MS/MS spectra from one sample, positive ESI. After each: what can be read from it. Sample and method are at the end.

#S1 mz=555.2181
245.1142 15 C13H18NaO3+
287.0884 4 C14H16NaO5+
288.0918 4
289.1039 100 C14H18NaO5+
290.1074 12
Ion formula probably C28H36NaO10+. Another ion of the same compound would help confirm this. Confidence 0.85. RT = 251 s

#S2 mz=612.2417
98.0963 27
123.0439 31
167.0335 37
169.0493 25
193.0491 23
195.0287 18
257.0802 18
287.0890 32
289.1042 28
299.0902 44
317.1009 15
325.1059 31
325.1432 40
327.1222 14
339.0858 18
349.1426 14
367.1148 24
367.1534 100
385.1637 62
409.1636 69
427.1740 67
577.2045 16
Mass differences fit H2O + NH3 to 577.2045, C8H13NO5 to 409.1636. Fragments with one fitting formula: 169.0493 C8H9O4+, 123.0439 C7H7O2+, 98.0963 C6H12N+. Tentative formulas, best first: C30H39NNaO11+ (score 0.09, explains 100%). RT = 253 s

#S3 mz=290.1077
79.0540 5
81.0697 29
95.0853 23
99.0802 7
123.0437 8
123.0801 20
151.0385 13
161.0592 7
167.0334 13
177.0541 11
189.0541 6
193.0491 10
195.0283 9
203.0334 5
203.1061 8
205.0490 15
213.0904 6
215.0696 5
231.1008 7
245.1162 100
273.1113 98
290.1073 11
Fragments with one fitting formula: 81.0697 C6H9+, 79.0540 C6H7+. RT = 254 s

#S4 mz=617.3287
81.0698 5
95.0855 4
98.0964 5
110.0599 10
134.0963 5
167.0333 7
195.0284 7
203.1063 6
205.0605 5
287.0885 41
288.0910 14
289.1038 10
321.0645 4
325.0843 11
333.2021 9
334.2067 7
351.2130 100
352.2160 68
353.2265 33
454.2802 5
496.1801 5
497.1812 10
Fragments with one fitting formula: 134.0963 C9H12N+, 110.0599 C6H8NO+, 81.0698 C6H9+. RT = 254 s

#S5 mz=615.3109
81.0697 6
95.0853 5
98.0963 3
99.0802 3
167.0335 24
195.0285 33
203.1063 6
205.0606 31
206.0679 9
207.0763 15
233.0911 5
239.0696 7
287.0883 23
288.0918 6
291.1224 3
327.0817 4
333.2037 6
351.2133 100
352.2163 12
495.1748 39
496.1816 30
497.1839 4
Fragments with one fitting formula: 95.0853 C7H11+, 81.0697 C6H9+. RT = 256 s

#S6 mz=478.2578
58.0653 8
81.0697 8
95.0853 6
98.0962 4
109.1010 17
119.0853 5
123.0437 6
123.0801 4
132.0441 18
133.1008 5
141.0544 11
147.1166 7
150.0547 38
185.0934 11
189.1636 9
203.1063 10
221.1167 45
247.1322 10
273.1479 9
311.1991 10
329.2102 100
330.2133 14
Tentative formulas, best first: C29H36NO5+ (score 0.85, explains 91%). If C29H36NO5+: peaks explained: 329.2102 C21H29O3+, 311.1991 C21H27O2+, 273.1479 C17H21O3+, 247.1322 C15H19O3+, 221.1167 C13H17O3+, 203.1063 C13H15O2+, 189.1636 C14H21+, 150.0547 C8H8NO2+, 147.1166 C11H15+, 141.0544 C7H9O3+, 133.1008 C10H13+, 132.0441 C8H6NO+, 123.0801 C8H11O+, 123.0437 C7H7O2+, 119.0853 C9H11+, 109.1010 C8H13+, 98.0962 C6H12N+, 95.0853 C7H11+, 81.0697 C6H9+, 58.0653 C3H8N+. RT = 258 s

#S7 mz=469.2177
81.0697 13 C6H9+
95.0853 13 C7H11+
99.0801 6 C6H11O+
109.1009 6 C8H13+
123.0438 13 C7H7O2+
123.0801 9 C8H11O+
149.0228 17 C8H5O3+
167.0333 11 C8H7O4+
169.0492 8 C8H9O4+
193.0492 82 C10H9O4+
194.0527 6
195.0285 9 C9H7O5+
237.0751 100 C12H13O5+
238.0782 9
241.0853 14 C15H13O3+
267.1353 6 C16H20NaO2+
285.1455 22 C16H22NaO3+
313.1041 5 C16H18NaO5+
433.1980 8
451.1329 18
451.2077 19 C25H32NaO6+ loss of H2O
469.2200 83 C25H34NaO7+ (precursor)
Ion formula probably C25H34NaO7+. A better scan would help confirm this. Confidence 0.74. RT = 259 s

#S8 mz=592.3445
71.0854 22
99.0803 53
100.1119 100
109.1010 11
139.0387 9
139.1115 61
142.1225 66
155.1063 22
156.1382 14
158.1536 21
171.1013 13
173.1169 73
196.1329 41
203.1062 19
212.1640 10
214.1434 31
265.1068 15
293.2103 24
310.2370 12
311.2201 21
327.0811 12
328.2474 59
Fragments with one fitting formula: 173.1169 C9H17O3+, 171.1013 C9H15O3+, 158.1536 C9H20NO+, 156.1382 C9H18NO+, 155.1063 C9H15O2+, 142.1225 C8H16NO+, 139.1115 C9H15O+, 139.0387 C7H7O3+, 109.1010 C8H13+, 100.1119 C6H14N+, 99.0803 C6H11O+, 71.0854 C5H11+. Tentative formulas, best first: C30H51NNaO9+ (score 0.11, explains 97%). RT = 260 s

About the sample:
Organism or sample type: Alternaria
MS platform: Q Exactive
Study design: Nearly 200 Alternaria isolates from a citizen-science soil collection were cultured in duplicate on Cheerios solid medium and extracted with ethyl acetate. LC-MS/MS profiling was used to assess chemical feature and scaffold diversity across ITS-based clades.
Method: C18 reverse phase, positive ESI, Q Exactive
Extract: ethyl acetate
Material: fungal culture extract
Time: 3 weeks
Data set: Chemical and Genetic Fungal Diversity
